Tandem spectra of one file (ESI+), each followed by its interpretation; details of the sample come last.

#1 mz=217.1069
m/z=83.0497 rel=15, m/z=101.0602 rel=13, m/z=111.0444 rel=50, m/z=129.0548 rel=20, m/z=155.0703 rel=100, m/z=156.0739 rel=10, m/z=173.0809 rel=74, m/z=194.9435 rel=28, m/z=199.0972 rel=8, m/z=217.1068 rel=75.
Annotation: Ion formula probably C10H17O5+. Confidence 0.86. It comes off at 1.5 min.
Peaks: 217.1068 C10H17O5+ precursor; 199.0972 C10H15O4+ loss of H2O; 129.0548 C6H9O3+ loss of C4H8O2; 111.0444 C6H7O2+; 101.0602 C5H9O2+; 83.0497 C5H7O+

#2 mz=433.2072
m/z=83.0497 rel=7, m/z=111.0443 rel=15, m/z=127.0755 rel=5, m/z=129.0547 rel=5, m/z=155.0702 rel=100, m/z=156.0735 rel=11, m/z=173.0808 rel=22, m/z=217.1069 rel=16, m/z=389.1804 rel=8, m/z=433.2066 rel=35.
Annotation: [M+H]+ of C20H32O10; best candidate, uncertain: 1,4,7,14,17,20-hexaoxacyclohexacosane-8,13,21,26-tetrone, O=C1CCCCC(=O)OCCOCCOC(=O)CCCCC(=O)OCCOCCO1. Likely class: Carboxylic acids and derivatives. Confidence 0.67. It comes off at 1.5 min.
Structure candidates for C20H32O10 [M+H]+, most likely first: 1,4,7,14,17,20-hexaoxacyclohexacosane-8,13,21,26-tetrone, O=C1CCCCC(=O)OCCOCCOC(=O)CCCCC(=O)OCCOCCO1: 0.67; something else: 0.33
Peaks: 433.2066 C20H33O10+ precursor; 389.1804 C18H29O9+ loss of C2H4O; 217.1069 C10H17O5+; 129.0547 C6H9O3+; 127.0755 C7H11O2+; 111.0443 C6H7O2+; 83.0497 C5H7O+

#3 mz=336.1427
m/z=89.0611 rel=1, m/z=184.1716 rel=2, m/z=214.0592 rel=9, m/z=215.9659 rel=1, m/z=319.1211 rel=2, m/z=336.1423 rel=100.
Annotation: Likely formula C16H19N5O2 ([M+Na]+, ion C16H19N5NaO2+). This scan alone may not settle the call. Confidence 0.82. It comes off at 1.5 min.
Peaks: 336.1423 C16H19N5NaO2+ precursor; 319.1211 C16H16N4NaO2+ loss of NH3

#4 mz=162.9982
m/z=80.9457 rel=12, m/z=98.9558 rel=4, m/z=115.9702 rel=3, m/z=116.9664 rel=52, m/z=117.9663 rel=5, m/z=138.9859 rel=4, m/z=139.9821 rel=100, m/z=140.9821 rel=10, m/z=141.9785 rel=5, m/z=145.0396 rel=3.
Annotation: Reads as inorganic or metal-containing ion. Confidence 0.80. It comes off at 1.5 min.

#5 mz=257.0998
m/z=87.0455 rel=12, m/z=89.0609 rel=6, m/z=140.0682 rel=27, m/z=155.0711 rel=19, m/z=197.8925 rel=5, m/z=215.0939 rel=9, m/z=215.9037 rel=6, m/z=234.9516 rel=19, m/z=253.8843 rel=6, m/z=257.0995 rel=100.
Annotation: Ion formula C10H18NaO6+; adduct and structure open. Another ion of the same compound would help confirm this. It comes off at 1.5 min.

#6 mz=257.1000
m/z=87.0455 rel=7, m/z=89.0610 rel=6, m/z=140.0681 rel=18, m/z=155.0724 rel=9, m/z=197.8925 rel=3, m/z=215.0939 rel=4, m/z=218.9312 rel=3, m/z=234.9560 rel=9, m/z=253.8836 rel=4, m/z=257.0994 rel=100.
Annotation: Ion formula C10H18NaO6+; adduct and structure open. Another ion of the same compound would help confirm this. It comes off at 1.6 min.

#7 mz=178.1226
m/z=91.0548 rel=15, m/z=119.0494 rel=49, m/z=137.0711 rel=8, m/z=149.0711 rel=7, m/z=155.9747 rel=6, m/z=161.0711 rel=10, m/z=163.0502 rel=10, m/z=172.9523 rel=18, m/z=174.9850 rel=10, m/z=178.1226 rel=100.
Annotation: Ion formula C11H16NO+; adduct and structure open. It comes off at 1.5 min.

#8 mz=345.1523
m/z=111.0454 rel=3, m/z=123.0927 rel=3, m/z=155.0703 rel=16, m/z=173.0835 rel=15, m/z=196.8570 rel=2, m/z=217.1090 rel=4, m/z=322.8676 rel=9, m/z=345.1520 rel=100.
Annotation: Ion formula probably C14H26NaO8+. Another ion of the same compound would help confirm this. It comes off at 1.6 min.

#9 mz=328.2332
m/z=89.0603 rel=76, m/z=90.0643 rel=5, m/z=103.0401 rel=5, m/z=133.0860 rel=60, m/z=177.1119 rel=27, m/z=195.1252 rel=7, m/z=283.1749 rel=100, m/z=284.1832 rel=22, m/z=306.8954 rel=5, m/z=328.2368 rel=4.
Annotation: [M+NH4]+ of C14H30O7; best candidate, uncertain: CCOCCOCCOCCOCCOCCOCCO. Likely class: Organooxygen compounds. Confidence 0.61. It comes off at 1.5 min.
Structure candidates for C14H30O7 [M+NH4]+, most likely first: CCOCCOCCOCCOCCOCCOCCO: 0.61; something else: 0.39
Peaks: 328.2368 C14H34NO7+ precursor; 283.1749 C12H27O7+ loss of C2H7N; 195.1252 C8H19O5+; 177.1119 C8H17O4+; 103.0401 C4H7O3+; 89.0603 C4H9O2+

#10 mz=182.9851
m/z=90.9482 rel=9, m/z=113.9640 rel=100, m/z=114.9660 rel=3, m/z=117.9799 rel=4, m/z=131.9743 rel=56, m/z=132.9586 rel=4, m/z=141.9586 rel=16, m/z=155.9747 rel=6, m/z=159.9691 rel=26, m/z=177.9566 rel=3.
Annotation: Reads as inorganic or metal-containing ion. Confidence 0.80. It comes off at 1.5 min.

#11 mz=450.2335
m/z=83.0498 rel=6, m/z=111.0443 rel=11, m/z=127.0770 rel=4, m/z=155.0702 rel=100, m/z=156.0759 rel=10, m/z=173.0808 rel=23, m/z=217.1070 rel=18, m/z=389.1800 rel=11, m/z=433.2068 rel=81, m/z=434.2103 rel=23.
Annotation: [M+NH4]+ of C20H32O10, probably 1,4,7,14,17,20-hexaoxacyclohexacosane-8,13,21,26-tetrone, O=C1CCCCC(=O)OCCOCCOC(=O)CCCCC(=O)OCCOCCO1. Likely class: Carboxylic acids and derivatives. Confidence 0.74. It comes off at 1.5 min.
Structure candidates for C20H32O10 [M+NH4]+, most likely first: 1,4,7,14,17,20-hexaoxacyclohexacosane-8,13,21,26-tetrone, O=C1CCCCC(=O)OCCOCCOC(=O)CCCCC(=O)OCCOCCO1: 0.74; something else: 0.26
Peaks: 433.2068 C20H33O10+ loss of NH3; 389.1800 C18H29O9+ loss of C2H7NO; 217.1070 C10H17O5+; 127.0770 C7H11O2+; 111.0443 C6H7O2+; 83.0498 C5H7O+

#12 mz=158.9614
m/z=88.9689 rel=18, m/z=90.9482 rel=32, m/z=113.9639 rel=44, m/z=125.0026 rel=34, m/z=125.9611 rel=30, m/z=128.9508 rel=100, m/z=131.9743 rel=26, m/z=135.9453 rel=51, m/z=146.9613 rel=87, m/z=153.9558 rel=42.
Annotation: Reads as inorganic or metal-containing ion. Confidence 0.80. It comes off at 1.6 min.

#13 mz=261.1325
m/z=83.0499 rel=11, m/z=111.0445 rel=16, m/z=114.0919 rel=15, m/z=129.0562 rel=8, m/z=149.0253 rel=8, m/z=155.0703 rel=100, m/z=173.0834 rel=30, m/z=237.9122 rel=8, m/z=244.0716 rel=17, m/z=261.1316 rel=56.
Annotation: Reads as magnesium adduct ion (MgC12H19N3O2+). Confidence 0.65. It comes off at 1.5 min.

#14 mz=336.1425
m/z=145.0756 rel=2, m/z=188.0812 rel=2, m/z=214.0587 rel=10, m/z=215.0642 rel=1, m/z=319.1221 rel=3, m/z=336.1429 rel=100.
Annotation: Likely formula C16H19N5O2 ([M+Na]+, ion C16H19N5NaO2+). Confidence 0.82. It comes off at 1.6 min.
Peaks: 336.1429 C16H19N5NaO2+ precursor; 214.0587 C9H9N3NaO2+

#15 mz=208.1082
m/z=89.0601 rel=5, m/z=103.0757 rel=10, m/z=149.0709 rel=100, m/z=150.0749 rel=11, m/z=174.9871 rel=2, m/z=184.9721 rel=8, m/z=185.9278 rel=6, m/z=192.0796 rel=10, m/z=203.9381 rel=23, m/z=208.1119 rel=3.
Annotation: Likely formula C10H13N3O2 ([M+H]+, ion C10H14N3O2+). Confidence 0.73. It comes off at 1.6 min.
Peaks: 192.0796 C9H10N3O2+ loss of CH4; 149.0709 C8H9N2O+ loss of C2H5NO; 103.0757 C5H11O2+

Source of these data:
Sample origin: Homo sapiens
MS platform: Q Exactive
Preparation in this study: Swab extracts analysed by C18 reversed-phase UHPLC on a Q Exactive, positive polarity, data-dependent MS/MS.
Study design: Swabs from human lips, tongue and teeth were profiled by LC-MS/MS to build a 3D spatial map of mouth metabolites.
Material: mouth swab
Method: C18 RP-UHPLC, Q Exactive, positive mode
Study: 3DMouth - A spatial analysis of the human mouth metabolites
Keywords: Human, Swab, Mouth, Teeth
